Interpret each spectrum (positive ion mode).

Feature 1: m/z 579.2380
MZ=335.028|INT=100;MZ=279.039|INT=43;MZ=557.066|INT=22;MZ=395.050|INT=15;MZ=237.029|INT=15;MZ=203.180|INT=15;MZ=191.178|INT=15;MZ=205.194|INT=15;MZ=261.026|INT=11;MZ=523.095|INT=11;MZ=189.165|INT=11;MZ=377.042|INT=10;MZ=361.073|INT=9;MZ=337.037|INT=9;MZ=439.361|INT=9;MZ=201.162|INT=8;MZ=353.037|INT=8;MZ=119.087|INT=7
Unknown. Retention time: 5.2 min.

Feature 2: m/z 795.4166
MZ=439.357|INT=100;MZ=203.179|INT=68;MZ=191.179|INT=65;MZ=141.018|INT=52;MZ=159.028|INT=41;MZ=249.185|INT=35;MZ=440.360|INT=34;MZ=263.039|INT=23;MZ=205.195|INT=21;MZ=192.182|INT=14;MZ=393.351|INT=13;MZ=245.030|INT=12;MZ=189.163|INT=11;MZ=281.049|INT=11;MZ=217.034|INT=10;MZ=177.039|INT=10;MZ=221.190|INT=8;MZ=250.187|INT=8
Tentatively Betavulgaroside IV, CC1(C)CCC2(C(=O)O)CCC3(C)C(=CCC4C5(C)CCC(OC6OC(C(=O)O)C(O)C(OC(OCC(=O)O)C(O)C(=O)O)C6O)C(C)(C)C5CCC43C)C2C1 or a related isomer (C41H62O15, [M+H]+). (p = 0.54). Retention time: 5.2 min.
Assigned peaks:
- 141.018 C6H5O4+
- 159.028 C6H7O5+
- 177.039 C6H9O6+
- 189.163 C14H21+
- 191.179 C14H23+
- 203.179 C15H23+
- 205.195 C15H25+
- 217.034 C8H9O7+
- 221.190 C15H25O+
- 245.030 C9H9O8+
- 249.185 C16H25O2+
- 263.039 C9H11O9+
- 281.049 C9H13O10+
- 393.351 C29H45+
- 439.357 C30H47O2+
Candidates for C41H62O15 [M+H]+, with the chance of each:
- Betavulgaroside IV, CC1(C)CCC2(C(=O)O)CCC3(C)C(=CCC4C5(C)CCC(OC6OC(C(=O)O)C(O)C(OC(OCC(=O)O)C(O)C(=O)O)C6O)C(C)(C)C5CCC43C)C2C1 0.54
- other 0.46

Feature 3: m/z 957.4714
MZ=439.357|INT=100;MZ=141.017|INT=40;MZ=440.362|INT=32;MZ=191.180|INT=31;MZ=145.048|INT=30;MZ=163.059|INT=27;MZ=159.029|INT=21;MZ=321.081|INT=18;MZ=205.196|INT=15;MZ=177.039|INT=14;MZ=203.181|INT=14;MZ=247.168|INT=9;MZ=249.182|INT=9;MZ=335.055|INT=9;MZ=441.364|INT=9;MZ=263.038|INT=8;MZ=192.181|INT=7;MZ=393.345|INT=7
Likely formula C47H72O20 ([M+H]+, ion C47H73O20+). Likely class: Prenol lipids. (p = 0.77). Retention time: 5.3 min.
Assigned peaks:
- 141.017 C6H5O4+
- 159.029 C6H7O5+
- 163.059 C6H11O5+
- 177.039 C6H9O6+
- 191.180 C14H23+
- 205.196 C15H25+
- 247.168 C16H23O2+
- 321.081 C12H17O10+
- 335.055 C19H11O6+
- 439.357 C30H47O2+
Candidates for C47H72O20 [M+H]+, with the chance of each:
- Betavulgaroside III, CC1(C)CCC2(C(=O)OC3OC(CO)C(O)C(O)C3O)CCC3(C)C(=CCC4C5(C)CCC(OC6OC(C(=O)O)C(O)C(OC(OCC(=O)O)C(O)C(=O)O)C6O)C(C)(C)C5CCC43C)C2C1 0.30
- CC1(C)CCC2(C(=O)O)C(O)CC3(C)C(=CCC4C5(C)CCC(OC6OC(C(=O)O)C(O)C(OC7OCC(O)C(O)C7O)C6OC6OC(CO)C(O)C(O)C6O)C(C)(C=O)C5CCC43C)C2C1 0.06
- other 0.64

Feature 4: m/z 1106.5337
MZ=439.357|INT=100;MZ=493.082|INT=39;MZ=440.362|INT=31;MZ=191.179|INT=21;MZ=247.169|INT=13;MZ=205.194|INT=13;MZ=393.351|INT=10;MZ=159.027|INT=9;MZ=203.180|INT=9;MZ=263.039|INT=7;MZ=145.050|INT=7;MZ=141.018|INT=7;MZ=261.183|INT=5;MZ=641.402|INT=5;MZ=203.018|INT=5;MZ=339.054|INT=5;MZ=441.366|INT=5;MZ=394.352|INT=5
Best ion formula, uncertain: C52H84NO24+. (p = 0.56). Retention time: 5.3 min.
Assigned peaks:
- 141.018 C6H5O4+
- 145.050 C6H9O4+
- 191.179 C14H23+
- 203.018 C7H7O7+
- 203.180 C15H23+
- 205.194 C15H25+
- 247.169 C16H23O2+
- 263.039 C9H11O9+
- 339.054 C11H15O12+
- 393.351 C29H45+
- 439.357 C30H47O2+
- 493.082 C18H21O16+
- 641.402 C38H57O8+

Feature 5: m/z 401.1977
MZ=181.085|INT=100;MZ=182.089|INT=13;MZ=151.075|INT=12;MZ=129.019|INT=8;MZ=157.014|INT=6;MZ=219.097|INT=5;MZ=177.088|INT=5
Likely formula C23H28O6 ([M+H]+, ion C23H29O6+). (p = 0.74). Retention time: 5.3 min.
Assigned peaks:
- 129.019 C5H5O4+
- 151.075 C9H11O2+
- 157.014 C6H5O5+
- 181.085 C10H13O3+

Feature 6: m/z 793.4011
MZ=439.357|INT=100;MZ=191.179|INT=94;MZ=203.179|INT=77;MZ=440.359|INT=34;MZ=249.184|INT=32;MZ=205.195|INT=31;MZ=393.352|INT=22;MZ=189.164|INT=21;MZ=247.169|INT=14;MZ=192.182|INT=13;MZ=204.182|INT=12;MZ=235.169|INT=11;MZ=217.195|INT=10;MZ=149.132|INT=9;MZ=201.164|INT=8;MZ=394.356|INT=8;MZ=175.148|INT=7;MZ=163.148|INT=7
Best ion formula, uncertain: C41H61O15+. (p = 0.57). Retention time: 5.4 min.
Assigned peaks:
- 149.132 C11H17+
- 163.148 C12H19+
- 175.148 C13H19+
- 189.164 C14H21+
- 191.179 C14H23+
- 201.164 C15H21+
- 203.179 C15H23+
- 205.195 C15H25+
- 217.195 C16H25+
- 235.169 C15H23O2+
- 247.169 C16H23O2+
- 249.184 C16H25O2+
- 393.352 C29H45+
- 439.357 C30H47O2+
Candidates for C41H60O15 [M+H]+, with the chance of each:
- Betavulgaroside II, CC1(C)CCC2(C(=O)O)CCC3(C)C(=CCC4C5(C)CCC(OC6OC(C(=O)O)C7OC(O)(C(=O)O)C(OCC(=O)O)OC7C6O)C(C)(C)C5CCC43C)C2C1 0.41
- other 0.59

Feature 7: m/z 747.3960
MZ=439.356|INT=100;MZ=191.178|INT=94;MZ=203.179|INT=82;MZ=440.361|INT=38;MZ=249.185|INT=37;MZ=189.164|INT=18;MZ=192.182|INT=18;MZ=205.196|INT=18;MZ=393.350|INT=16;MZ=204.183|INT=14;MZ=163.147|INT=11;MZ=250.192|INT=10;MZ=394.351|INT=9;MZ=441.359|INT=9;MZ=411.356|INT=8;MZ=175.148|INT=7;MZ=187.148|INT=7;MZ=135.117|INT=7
Best ion formula, uncertain: C40H59O13+. Likely class: Prenol lipids. (p = 0.80). Retention time: 5.4 min.
Assigned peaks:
- 135.117 C10H15+
- 175.148 C13H19+
- 187.148 C14H19+
- 189.164 C14H21+
- 191.178 C14H23+
- 203.179 C15H23+
- 249.185 C16H25O2+
- 393.350 C29H45+
- 439.356 C30H47O2+

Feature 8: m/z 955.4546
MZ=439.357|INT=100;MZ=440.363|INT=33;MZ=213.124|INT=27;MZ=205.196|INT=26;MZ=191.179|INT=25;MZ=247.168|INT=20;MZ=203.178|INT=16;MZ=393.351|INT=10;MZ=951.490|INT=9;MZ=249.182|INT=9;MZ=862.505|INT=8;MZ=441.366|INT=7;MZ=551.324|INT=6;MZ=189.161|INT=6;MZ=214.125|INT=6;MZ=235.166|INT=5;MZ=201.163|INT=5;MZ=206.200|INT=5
Likely formula C47H70O20 ([M+H]+, ion C47H71O20+). Likely class: Prenol lipids. (p = 0.81). Retention time: 5.4 min.
Assigned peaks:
- 191.179 C14H23+
- 201.163 C15H21+
- 203.178 C15H23+
- 247.168 C16H23O2+
- 393.351 C29H45+
- 439.357 C30H47O2+
Candidates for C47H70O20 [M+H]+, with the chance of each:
- CC1(C)CCC2(C(=O)OC3OC(CO)C(O)C(O)C3O)CCC3(C)C(=CCC4C5(C)CCC(OC6OC(C(=O)O)C7OC(O)(C(=O)O)C(OCC(=O)O)OC7C6O)C(C)(C)C5CCC43C)C2C1 0.30
- CC1(C)CCC2(C(=O)OC3OC(CO)C(O)C(O)C3O)CCC3(C)C(=CCC4C5(C)CCC(OC6OC(C(=O)O)C(O)C7OC(O)(C(=O)O)C(OCC(=O)O)OC67)C(C)(C)C5CCC43C)C2C1 0.17
- other 0.53

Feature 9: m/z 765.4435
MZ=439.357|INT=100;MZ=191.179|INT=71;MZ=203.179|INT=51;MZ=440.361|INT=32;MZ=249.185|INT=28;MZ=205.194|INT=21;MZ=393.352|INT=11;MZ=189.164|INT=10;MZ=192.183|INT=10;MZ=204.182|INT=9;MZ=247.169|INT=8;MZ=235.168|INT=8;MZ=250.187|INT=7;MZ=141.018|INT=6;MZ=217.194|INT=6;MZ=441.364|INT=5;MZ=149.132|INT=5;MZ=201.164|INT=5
Tentatively CC1(C)CCC2(C(=O)O)CCC3(C)C(=CCC4C5(C)CCC(OC6OC(C(=O)O)C(O)C(O)C6OC6OCC(O)C(O)C6O)C(C)(C)C5CCC43C)C2C1 or a related isomer (C41H64O13, [M+H]+). Likely class: Prenol lipids. (p = 0.52). Retention time: 5.4 min.
Assigned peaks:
- 141.018 C6H5O4+
- 149.132 C11H17+
- 189.164 C14H21+
- 191.179 C14H23+
- 201.164 C15H21+
- 203.179 C15H23+
- 205.194 C15H25+
- 217.194 C16H25+
- 235.168 C15H23O2+
- 247.169 C16H23O2+
- 249.185 C16H25O2+
- 393.352 C29H45+
- 439.357 C30H47O2+
Candidates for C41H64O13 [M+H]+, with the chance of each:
- Momordin Ic, CC1(C)CCC2(C(=O)O)CCC3(C)C(=CCC4C5(C)CCC(OC6OC(C(=O)O)C(O)C(OC7OCC(O)C(O)C7O)C6O)C(C)(C)C5CCC43C)C2C1 0.26
- Narcissiflorine, CC1(C)CCC2(C(=O)O)CCC3(C)C(=CCC4C5(C)CCC(OC6OC(C(=O)O)C(OC7OC(CO)C(O)C7O)C(O)C6O)C(C)(C)C5CCC43C)C2C1 0.22
- CC1(C)CCC2(C(=O)O)CCC3(C)C(=CCC4C5(C)CCC(OC6OC(C(=O)O)C(O)C(O)C6OC6OCC(O)C(O)C6O)C(C)(C)C5CCC43C)C2C1 0.05
- other 0.47

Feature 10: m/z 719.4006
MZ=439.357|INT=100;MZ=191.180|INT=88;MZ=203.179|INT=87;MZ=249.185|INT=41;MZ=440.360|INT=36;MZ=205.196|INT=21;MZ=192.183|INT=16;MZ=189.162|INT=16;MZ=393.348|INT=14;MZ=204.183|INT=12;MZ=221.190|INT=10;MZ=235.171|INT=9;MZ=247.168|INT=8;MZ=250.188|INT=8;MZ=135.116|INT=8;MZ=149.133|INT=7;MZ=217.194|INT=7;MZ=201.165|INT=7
Likely formula C39H58O12 ([M+H]+, ion C39H59O12+). (p = 0.77). Retention time: 5.5 min.
Assigned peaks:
- 135.116 C10H15+
- 149.133 C11H17+
- 191.180 C14H23+
- 203.179 C15H23+
- 205.196 C15H25+
- 217.194 C16H25+
- 221.190 C15H25O+
- 247.168 C16H23O2+
- 249.185 C16H25O2+
- 439.357 C30H47O2+

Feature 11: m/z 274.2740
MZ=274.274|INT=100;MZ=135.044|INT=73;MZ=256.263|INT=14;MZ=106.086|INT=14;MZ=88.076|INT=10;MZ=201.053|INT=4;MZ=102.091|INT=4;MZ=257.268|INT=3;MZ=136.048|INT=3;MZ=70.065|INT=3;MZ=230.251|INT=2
Composition C16H36NO2+; not identified further. Retention time: 5.8 min.

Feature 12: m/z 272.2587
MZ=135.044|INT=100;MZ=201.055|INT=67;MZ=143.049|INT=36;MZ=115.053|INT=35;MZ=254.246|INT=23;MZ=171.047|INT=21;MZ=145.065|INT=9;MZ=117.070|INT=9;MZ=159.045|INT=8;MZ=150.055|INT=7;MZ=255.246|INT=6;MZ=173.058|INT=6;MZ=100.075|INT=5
Composition C16H34NO2+; not identified further. Retention time: 5.9 min.

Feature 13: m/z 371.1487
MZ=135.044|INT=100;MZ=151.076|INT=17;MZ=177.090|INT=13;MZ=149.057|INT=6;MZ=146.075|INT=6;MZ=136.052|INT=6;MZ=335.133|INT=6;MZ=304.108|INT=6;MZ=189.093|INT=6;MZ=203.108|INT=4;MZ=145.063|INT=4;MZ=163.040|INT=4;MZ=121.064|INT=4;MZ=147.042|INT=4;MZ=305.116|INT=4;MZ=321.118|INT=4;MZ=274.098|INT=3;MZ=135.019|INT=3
Tentatively Kusunokinin, COc1ccc(CC2COC(=O)C2Cc2ccc3c(c2)OCO3)cc1OC (C21H22O6, [M+H]+). Likely class: Furanoid lignans. (p = 0.67). Retention time: 6.0 min.
Assigned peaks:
- 121.064 C8H9O+
- 135.044 C8H7O2+
- 151.076 C9H11O2+
- 163.040 C9H7O3+
- 177.090 C11H13O2+
Candidates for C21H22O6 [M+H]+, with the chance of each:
- Kusunokinin, COc1ccc(CC2COC(=O)C2Cc2ccc3c(c2)OCO3)cc1OC 0.67
- COc1ccc(CC2COC(=O)C2Cc2cccc3c2OCO3)cc1OC 0.04
- other 0.29

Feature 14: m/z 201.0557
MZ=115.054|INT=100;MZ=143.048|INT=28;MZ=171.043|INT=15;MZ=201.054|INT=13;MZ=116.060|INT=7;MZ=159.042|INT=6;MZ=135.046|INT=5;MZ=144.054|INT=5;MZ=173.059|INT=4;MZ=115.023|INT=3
Precursor loses C3H2O3 to 115.054. Low-mass fragments fit 115.054 C9H7+. Retention time: 6.1 min.

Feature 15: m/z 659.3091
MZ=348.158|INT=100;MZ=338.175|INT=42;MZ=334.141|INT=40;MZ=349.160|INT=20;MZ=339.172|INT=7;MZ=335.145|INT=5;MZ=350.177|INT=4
Formula candidates: C39H44N2NaO6+ (score 0.09, explains 100%). Retention time: 6.6 min.

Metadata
Source given for the study: food metagenome
Mass spectrometer: maXis
Preparation in this study: Ethanol extraction of food samples; C18 reversed-phase UHPLC, Bruker maXis Impact QTOF, positive-mode data-dependent LC-MS/MS.
Material: Beets_cooked_NS_as_to_form_NS_as_to_fat_added_in_cooking
Food description: beet
Extract: ethanol
Method: C18 RP-UHPLC, positive mode LC-MS/MS, Bruker maXis Impact
Data set: GFOP - Food - Plate22 grain complex
